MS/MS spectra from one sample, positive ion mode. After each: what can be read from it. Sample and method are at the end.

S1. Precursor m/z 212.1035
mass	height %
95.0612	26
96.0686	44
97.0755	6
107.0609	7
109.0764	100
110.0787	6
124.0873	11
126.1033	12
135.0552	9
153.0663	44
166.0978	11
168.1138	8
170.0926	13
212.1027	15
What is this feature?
[M+H]+ of C9H13N3O3, probably N-Acetyl-3-methylhistidine, CC(=O)NC(Cc1cncn1C)C(=O)O. Class: Carboxylic acids and derivatives. (p = 0.78). RT 0.2 min.
Peaks: 95.0612 C5H7N2+ from *Cc1cncn1C; 97.0755 C5H9N2+ from *Cc1cncn1C; 107.0609 C6H7N2+ (C3H7NO3 lost); 109.0764 C6H9N2+ (C3H5NO3 lost); 124.0873 C6H10N3+ (C3H4O3 lost); 126.1033 C6H12N3+ (C3H2O3 lost); 135.0552 C7H7N2O+ (C2H7NO2 lost); 153.0663 C7H9N2O2+ from *C(Cc1cncn1C)C(=O)O; 166.0978 C8H12N3O+ (CH2O2 lost); 168.1138 C8H14N3O+ (CO2 lost); 170.0926 C7H12N3O2+ (C2H2O lost); 212.1027 C9H14N3O3+ (precursor)
Structure candidates for C9H13N3O3 [M+H]+, most likely first: N-Acetyl-3-methylhistidine, CC(=O)NC(Cc1cncn1C)C(=O)O, p=78%; N-Acetyl-1-methyl-histidine, CC(=O)NC(Cc1cn(C)cn1)C(=O)O, p=3%; not listed, p=19%

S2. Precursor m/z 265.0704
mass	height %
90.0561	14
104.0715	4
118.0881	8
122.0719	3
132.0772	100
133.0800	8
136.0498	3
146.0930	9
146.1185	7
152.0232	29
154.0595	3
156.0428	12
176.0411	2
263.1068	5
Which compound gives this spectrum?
Tentatively Carnosine, NCCC(=O)NC(Cc1cnc[nH]1)C(=O)O (C9H14N4O3, [M+K]+). Another ion of the same compound would help confirm this. (p = 0.69). RT 0.2 min.
Peaks: 90.0561 C3H8NO2+ (C6H6KN3O lost); 104.0715 C4H10NO2+ (C5H4KN3O lost); 132.0772 C4H10N3O2+ (C5H4KNO lost); 146.0930 C5H12N3O2+ (C4H2KNO lost); 152.0232 C4H7KN3O+ (C5H7NO2 lost); 156.0428 C5H11KNO2+ (C4H3N3O lost)

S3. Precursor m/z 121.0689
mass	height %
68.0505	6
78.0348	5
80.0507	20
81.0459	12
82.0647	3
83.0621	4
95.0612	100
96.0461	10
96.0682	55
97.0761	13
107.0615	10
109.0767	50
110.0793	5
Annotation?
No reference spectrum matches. Formula: undetermined. RT 0.3 min.

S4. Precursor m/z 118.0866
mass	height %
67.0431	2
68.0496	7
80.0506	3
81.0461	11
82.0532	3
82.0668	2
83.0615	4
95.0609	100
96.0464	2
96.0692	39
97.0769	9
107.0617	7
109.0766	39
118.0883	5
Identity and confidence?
Ion formula C5H12NO2+; adduct and structure open. This scan alone may not settle the call. Much of the strong signal is not assigned to this ion. RT 0.3 min.

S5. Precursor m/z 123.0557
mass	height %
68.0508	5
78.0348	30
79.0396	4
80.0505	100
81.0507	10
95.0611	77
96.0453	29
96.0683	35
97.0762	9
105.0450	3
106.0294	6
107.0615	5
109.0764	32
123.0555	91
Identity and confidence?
[M+H]+ of C6H6N2O, probably Nicotinamide, NC(=O)c1cccnc1. (p = 0.73). RT 0.3 min.
Peaks: 78.0348 C5H4N+ (CH3NO lost); 80.0505 C5H6N+ (HNCO lost); 95.0611 C5H7N2+ (CO lost); 96.0453 C5H6NO+ (HCN lost); 106.0294 C6H4NO+ (NH3 lost); 123.0555 C6H7N2O+ (precursor)
Structure candidates for C6H6N2O [M+H]+, most likely first: Nicotinamide, NC(=O)c1cccnc1, p=73%; 1,4-dihydrofuro[3,4-b]pyrrol-6-imine, N=C1OCc2cc[nH]c21, p=8%; Isonicotinamide, NC(=O)c1ccncc1, p=6%; 4H-furo[3,2-b]pyrrol-2-amine, Nc1cc2[nH]ccc2o1, p=3%; not listed, p=10%

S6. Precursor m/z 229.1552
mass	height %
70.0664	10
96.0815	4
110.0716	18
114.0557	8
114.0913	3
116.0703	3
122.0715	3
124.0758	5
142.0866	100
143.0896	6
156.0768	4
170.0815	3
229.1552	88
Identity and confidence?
[M]+ of C11H21N2O3, probably Tmap, CC(C(=O)N1CCCC1C(=O)[O-])[N+](C)(C)C. (p = 0.77). RT 0.4 min.
Peaks: 96.0815 C6H10N+ (C5H11NO3 lost); 114.0557 C5H8NO2+ (C6H13NO lost); 124.0758 C7H10NO+ (C4H11NO2 lost); 142.0866 C7H12NO2+ (C4H9NO lost); 229.1552 C11H21N2O3+ (precursor)
Structure candidates for C11H20N2O3 [M]+, most likely first: Tmap, CC(C(=O)N1CCCC1C(=O)[O-])[N+](C)(C)C, p=77%; not listed, p=23%

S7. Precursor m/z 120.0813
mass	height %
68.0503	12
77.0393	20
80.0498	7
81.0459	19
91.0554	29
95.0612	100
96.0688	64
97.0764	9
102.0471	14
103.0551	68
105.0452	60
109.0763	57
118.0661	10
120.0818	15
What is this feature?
Ion formula C8H10N+; adduct and structure open. This scan alone may not settle the call. Much of the strong signal is not assigned to this ion. RT 0.4 min.

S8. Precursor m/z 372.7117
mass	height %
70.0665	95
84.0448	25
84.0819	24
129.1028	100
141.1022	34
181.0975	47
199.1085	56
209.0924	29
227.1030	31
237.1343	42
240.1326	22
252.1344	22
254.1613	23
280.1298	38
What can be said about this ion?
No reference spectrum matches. Formula: undetermined. Low-mass fragments fit 84.0819 C5H10N+, 84.0448 C4H6NO+. Possible markers: 84.0819 (lysine or pipecolate immonium), 84.0448 (glutamate or glutamine fragment). RT 3.0 min.

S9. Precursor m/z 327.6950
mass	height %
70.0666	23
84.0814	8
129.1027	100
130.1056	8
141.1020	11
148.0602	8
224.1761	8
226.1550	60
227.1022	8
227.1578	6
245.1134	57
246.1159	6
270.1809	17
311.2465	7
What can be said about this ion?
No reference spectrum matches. Formula: undetermined. Low-mass fragments fit 84.0814 C5H10N+. RT 3.0 min.

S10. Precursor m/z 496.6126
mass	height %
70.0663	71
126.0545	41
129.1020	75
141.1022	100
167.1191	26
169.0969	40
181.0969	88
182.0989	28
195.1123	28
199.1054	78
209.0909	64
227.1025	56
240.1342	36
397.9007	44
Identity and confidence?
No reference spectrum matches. Formula: undetermined. Low-mass fragments fit 167.1191 C9H15N2O+, 70.0663 C4H8N+. Possible markers: 70.0663 (proline immonium). RT 3.0 min.

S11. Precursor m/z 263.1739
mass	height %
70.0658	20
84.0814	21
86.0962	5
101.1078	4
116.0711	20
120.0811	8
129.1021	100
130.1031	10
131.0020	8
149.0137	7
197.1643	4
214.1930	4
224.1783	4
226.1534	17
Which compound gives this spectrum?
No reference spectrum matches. Formula: undetermined. Low-mass fragments fit 120.0811 C8H10N+, 116.0711 C5H10NO2+, 86.0962 C5H12N+, 84.0814 C5H10N+, 70.0658 C4H8N+. Possible markers: 84.0814 (lysine or pipecolate immonium), 70.0658 (proline immonium). RT 3.1 min.

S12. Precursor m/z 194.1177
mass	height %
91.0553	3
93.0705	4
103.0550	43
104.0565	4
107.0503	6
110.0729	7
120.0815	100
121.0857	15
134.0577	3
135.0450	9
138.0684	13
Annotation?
Tentatively Ethyl L-phenylalanate, CCOC(=O)C(N)Cc1ccccc1 (C11H15NO2, [M+H]+). (p = 0.63). RT 3.2 min.
Peaks: 103.0550 C8H7+ (C3H9NO2 lost); 107.0503 C7H7O+ (C4H9NO lost); 120.0815 C8H10N+ (C3H6O2 lost); 135.0450 C8H7O2+ (C3H9N lost); 138.0684 C8H10O2+•
Structure candidates for C11H15NO2 [M+H]+, most likely first: Ethyl L-phenylalanate, CCOC(=O)C(N)Cc1ccccc1, p=63%; not listed, p=37%

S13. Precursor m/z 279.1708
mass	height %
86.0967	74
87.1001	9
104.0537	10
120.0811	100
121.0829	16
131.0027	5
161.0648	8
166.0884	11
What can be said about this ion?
Tentatively H-Phe-Leu-OH, CC(C)CC(NC(=O)C(N)Cc1ccccc1)C(=O)O or a related isomer (C15H22N2O3, [M+H]+). Class: Carboxylic acids and derivatives. (p = 0.54). RT 3.5 min.
Peaks: 86.0967 C5H12N+ (C10H11NO3 lost); 120.0811 C8H10N+ (C7H13NO3 lost)

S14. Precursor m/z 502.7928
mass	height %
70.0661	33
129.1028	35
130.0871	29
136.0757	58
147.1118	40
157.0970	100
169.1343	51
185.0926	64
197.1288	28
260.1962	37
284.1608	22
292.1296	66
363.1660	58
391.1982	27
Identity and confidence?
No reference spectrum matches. Formula: undetermined. Low-mass fragments fit 130.0871 C6H12NO2+, 70.0661 C4H8N+. Possible markers: 70.0661 (proline immonium). RT 3.6 min.

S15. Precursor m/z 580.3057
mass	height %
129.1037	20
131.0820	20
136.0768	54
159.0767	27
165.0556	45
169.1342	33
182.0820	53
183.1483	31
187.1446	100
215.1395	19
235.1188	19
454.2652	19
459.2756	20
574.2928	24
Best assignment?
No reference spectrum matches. Formula: undetermined. Low-mass fragments fit 159.0767 C6H11N2O3+, 136.0768 C8H10NO+, 131.0820 C5H11N2O2+. Possible markers: 136.0768 (tyrosine immonium). RT 3.7 min.

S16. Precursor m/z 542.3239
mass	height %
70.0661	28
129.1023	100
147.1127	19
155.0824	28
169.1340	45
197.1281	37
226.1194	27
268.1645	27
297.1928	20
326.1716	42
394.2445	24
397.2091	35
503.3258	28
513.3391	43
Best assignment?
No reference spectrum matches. Formula: undetermined. Low-mass fragments fit 147.1127 C6H15N2O2+, 70.0661 C4H8N+. Possible markers: 70.0661 (proline immonium). RT 3.8 min.

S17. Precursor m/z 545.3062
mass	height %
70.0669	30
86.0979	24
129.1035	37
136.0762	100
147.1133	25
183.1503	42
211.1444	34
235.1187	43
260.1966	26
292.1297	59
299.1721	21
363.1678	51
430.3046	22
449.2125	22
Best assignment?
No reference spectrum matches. Formula: undetermined. Low-mass fragments fit 147.1133 C6H15N2O2+, 129.1035 C6H13N2O+. RT 3.9 min.

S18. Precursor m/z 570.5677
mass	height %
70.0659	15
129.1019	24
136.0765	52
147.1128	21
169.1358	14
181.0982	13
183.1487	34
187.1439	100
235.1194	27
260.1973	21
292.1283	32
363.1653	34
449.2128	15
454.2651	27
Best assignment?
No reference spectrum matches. Formula: undetermined. Low-mass fragments fit 147.1128 C6H15N2O2+, 136.0765 C8H10NO+, 70.0659 C4H8N+. Possible markers: 136.0765 (tyrosine immonium), 70.0659 (proline immonium). RT 4.0 min.

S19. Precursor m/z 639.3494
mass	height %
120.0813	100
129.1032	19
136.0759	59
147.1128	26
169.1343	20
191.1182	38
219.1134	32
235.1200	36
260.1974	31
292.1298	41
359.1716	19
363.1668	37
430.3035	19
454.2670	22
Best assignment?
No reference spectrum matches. Formula: undetermined. Low-mass fragments fit 147.1128 C6H15N2O2+, 129.1032 C6H13N2O+, 120.0813 C8H10N+. Possible markers: 120.0813 (phenylalanine immonium). RT 4.1 min.

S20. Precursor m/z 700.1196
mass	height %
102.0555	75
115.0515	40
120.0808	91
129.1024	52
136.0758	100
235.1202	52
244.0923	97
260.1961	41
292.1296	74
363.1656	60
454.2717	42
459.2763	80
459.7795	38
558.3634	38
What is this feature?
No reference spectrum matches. Formula: undetermined. Low-mass fragments fit 120.0808 C8H10N+, 102.0555 C4H8NO2+. Possible markers: 120.0808 (phenylalanine immonium). RT 4.1 min.

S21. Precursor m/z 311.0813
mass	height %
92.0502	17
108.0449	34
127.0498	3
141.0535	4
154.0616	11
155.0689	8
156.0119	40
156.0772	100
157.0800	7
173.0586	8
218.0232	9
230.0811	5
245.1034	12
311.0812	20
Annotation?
[M+H]+ of C12H14N4O4S, probably Sulfadimethoxine, COc1cc(NS(=O)(=O)c2ccc(N)cc2)nc(OC)n1. Class: Benzene and substituted derivatives. (p = 0.79). RT 4.3 min.
Peaks: 92.0502 C6H6N+ from *c1ccc(N)cc1; 108.0449 C6H6NO+; 154.0616 C6H8N3O2+ from *Nc1cc(OC)nc(OC)n1; 156.0119 C6H6NO2S+ from *S(=O)(=O)c1ccc(N)cc1; 156.0772 C6H10N3O2+ from *Nc1cc(OC)nc(OC)n1; 218.0232 C6H8N3O4S+ from *S(=O)(=O)Nc1cc(OC)nc(OC)n1; 245.1034 C12H13N4O2+ (H2O2S lost); 311.0812 C12H15N4O4S+ (precursor)
Structure candidates for C12H14N4O4S [M+H]+, most likely first: Sulfadimethoxine, COc1cc(NS(=O)(=O)c2ccc(N)cc2)nc(OC)n1, p=79%; sulphamoprine, COc1cc(OC)nc(NS(=O)(=O)c2ccc(N)cc2)n1, p=9%; Sulfadoxine, COc1ncnc(NS(=O)(=O)c2ccc(N)cc2)c1OC, p=5%; not listed, p=7%

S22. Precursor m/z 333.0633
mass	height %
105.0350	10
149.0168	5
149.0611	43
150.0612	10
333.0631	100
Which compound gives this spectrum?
[M+Na]+ of C12H14N4O4S, probably Sulfadimethoxine, COc1cc(NS(=O)(=O)c2ccc(N)cc2)nc(OC)n1. Class: Benzene and substituted derivatives. Another ion of the same compound would help confirm this. (p = 0.74). RT 4.4 min.
Peaks: 149.0168 C7H5N2S+ (C5H9N2NaO4 lost); 149.0611 C9H9O2+ (C3H5N4NaO2S lost); 333.0631 C12H14N4NaO4S+ (precursor)

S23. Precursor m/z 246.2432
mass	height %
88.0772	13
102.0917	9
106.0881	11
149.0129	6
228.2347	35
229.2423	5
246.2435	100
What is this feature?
Ion formula C14H32NO2+; adduct and structure open. This scan alone may not settle the call. RT 5.1 min.

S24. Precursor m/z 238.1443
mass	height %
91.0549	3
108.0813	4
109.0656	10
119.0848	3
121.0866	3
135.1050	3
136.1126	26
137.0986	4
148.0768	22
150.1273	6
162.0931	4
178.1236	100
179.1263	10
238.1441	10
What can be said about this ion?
Ion C13H20NO3+, likely [M+H]+ of C13H19NO3; structure open. (p = 0.85). RT 5.4 min.
Peaks: 109.0656 C7H9O+ (C6H11NO2 lost); 136.1126 C9H14N+ (C4H6O3 lost); 148.0768 C9H10NO+ (C4H10O2 lost); 150.1273 C10H16N+ (C3H4O3 lost); 178.1236 C11H16NO+ (C2H4O2 lost); 238.1441 C13H20NO3+ (precursor)

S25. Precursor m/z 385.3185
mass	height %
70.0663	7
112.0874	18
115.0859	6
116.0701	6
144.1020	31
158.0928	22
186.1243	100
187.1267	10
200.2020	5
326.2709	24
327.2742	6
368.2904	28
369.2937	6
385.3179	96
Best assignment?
Likely Ethyl lauroyl arginate, CCCCCCCCCCCC(=O)NC(CCCN=C(N)N)C(=O)OCC or a close isomer (C20H40N4O3, [M+H]+). Class: Carboxylic acids and derivatives. (p = 0.79). RT 6.2 min.
Peaks: 70.0663 C4H8N+; 112.0874 C5H10N3+; 115.0859 C5H11N2O+; 116.0701 C5H10NO2+; 144.1020 C7H14NO2+; 158.0928 C6H12N3O2+; 186.1243 C8H16N3O2+ (C12H25NO lost); 200.2020 C12H26NO+ (C8H15N3O2 lost); 326.2709 C19H36NO3+ (CH5N3 lost); 368.2904 C20H38N3O3+ (NH3 lost); 385.3179 C20H41N4O3+ (precursor)
Structure candidates for C20H40N4O3 [M+H]+, most likely first: Ethyl lauroyl arginate, CCCCCCCCCCCC(=O)NC(CCCN=C(N)N)C(=O)OCC, p=79%; not listed, p=21%

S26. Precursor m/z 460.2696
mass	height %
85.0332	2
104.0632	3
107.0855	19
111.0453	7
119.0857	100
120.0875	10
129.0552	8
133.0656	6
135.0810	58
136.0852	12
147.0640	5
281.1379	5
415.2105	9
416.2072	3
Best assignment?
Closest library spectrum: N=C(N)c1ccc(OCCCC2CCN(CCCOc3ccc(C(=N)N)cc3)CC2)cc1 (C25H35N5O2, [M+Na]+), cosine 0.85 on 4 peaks; too weak to name it. Formula: undetermined. Low-mass fragments fit 129.0552 C6H9O3+, 119.0857 C9H11+, 111.0453 C6H7O2+, 107.0855 C8H11+. RT 6.3 min.

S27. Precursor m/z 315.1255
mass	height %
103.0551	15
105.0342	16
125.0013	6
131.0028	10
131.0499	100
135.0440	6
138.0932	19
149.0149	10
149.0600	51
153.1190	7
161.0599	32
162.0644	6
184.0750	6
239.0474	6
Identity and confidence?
Tentatively Diethylene glycol dibenzoate, O=C(OCCOCCOC(=O)c1ccccc1)c1ccccc1 (C18H18O5, [M+H]+). This scan alone may not settle the call. (p = 0.66). RT 6.5 min.
Peaks: 103.0551 C8H7+; 105.0342 C7H5O+; 131.0499 C9H7O+ (C9H12O4 lost); 135.0440 C8H7O2+ (C10H12O3 lost); 149.0600 C9H9O2+ (C9H10O3 lost); 161.0599 C10H9O2+ (C8H10O3 lost)
Structure candidates for C18H18O5 [M+H]+, most likely first: Diethylene glycol dibenzoate, O=C(OCCOCCOC(=O)c1ccccc1)c1ccccc1, p=66%; not listed, p=34%

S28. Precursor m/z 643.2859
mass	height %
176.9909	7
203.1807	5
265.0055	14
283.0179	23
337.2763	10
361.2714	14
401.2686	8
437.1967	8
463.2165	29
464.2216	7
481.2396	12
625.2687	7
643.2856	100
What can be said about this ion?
Ion formula C29H49NaO12P+; adduct and structure open. Class: Glycerophospholipids. (p = 0.99). RT 6.6 min.
Peaks: 203.1807 C15H23+; 337.2763 C21H37O3+; 361.2714 C21H38NaO3+; 643.2856 C29H49NaO12P+ (precursor)

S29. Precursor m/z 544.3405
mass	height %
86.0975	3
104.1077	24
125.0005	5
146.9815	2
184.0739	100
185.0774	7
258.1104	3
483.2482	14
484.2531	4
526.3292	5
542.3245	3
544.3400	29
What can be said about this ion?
A weak lead: LPC 20:4, C28H50NO7P, [M+H]+. (p = 0.61). RT 6.8 min.
Peaks: 104.1077 C5H14NO+; 125.0005 C2H6O4P+; 184.0739 C5H15NO4P+; 526.3292 C28H49NO6P+ (H2O lost); 544.3400 C28H51NO7P+ (precursor)

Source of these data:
Source given for the study: food metagenome
MS platform: maXis
Preparation in this study: Standard ethanol extraction; C18 reversed-phase UHPLC; Bruker maXis Impact Q-TOF, positive polarity data-dependent MS/MS.
Run details: material: chicken (breast) raw; method: C18 RP-UHPLC, positive polarity, Bruker maXis Impact; treatment: raw; extract: ethanol
Project: GFOP - Food - Plate5 meat
MassIVE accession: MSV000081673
